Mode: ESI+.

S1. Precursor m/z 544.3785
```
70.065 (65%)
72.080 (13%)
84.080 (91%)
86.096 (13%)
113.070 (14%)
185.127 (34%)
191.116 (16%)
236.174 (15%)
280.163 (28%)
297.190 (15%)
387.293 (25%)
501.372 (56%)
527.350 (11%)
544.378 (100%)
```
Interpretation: C25H50N7O6+; most likely C25H49N7O6 as [M+H]+. No structure assigned. Class: Carboxylic acids and derivatives. Retention 203 s.
Assigned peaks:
544.378 = C25H50N7O6+ (precursor)
527.350 = C25H47N6O6+ (loss of NH3)
501.372 = C24H49N6O5+ (loss of HNCO)
387.293 = C19H39N4O4+
297.190 = C14H25N4O3+
280.163 = C14H22N3O3+
236.174 = C13H22N3O+
191.116 = C11H15N2O+
185.127 = C9H17N2O2+
113.070 = C5H9N2O+
86.096 = C5H12N+
84.080 = C5H10N+
72.080 = C4H10N+
70.065 = C4H8N+

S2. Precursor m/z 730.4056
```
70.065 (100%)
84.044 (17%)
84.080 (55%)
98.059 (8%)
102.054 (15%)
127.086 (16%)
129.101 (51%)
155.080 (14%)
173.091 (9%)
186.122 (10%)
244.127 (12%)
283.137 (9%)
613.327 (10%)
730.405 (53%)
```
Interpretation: Low-mass fragments fit 173.091 C7H13N2O3+, 155.080 C7H11N2O2+, 129.101 C6H13N2O+, 127.086 C6H11N2O+, 102.054 C4H8NO2+, 98.059 C5H8NO+, 84.080 C5H10N+, 84.044 C4H6NO+, 70.065 C4H8N+. Retention 204 s.

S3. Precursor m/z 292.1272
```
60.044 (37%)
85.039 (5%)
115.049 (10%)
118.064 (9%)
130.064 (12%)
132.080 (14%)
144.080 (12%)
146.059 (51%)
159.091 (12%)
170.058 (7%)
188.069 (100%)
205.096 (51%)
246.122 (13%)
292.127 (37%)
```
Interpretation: [M+H]+ of C14H17N3O4; probably NC(CO)C(=O)NC(Cc1c[nH]c2ccccc12)C(=O)O or a near isomer. Class: Carboxylic acids and derivatives. Retention 205 s.
Candidates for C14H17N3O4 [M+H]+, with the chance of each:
NC(CO)C(=O)NC(Cc1c[nH]c2ccccc12)C(=O)O, p=74%
something else, p=26%
Assigned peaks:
292.127 = C14H18N3O4+ (precursor)
246.122 = C13H16N3O2+ (loss of CH2O2)
205.096 = C11H13N2O2+ (loss of C3H5NO2)
188.069 = C11H10NO2+
170.058 = C11H8NO+
159.091 = C10H11N2+
146.059 = C9H8NO+
144.080 = C10H10N+
132.080 = C9H10N+
130.064 = C9H8N+
118.064 = C8H8N+
115.049 = C4H7N2O2+
85.039 = C3H5N2O+
60.044 = C2H6NO+

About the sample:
Organism or sample type: Homo sapiens
Acquired on: Q Exactive
Sample: clinical group: cystic fibrosis; treatment: before Trikafta
Dataset: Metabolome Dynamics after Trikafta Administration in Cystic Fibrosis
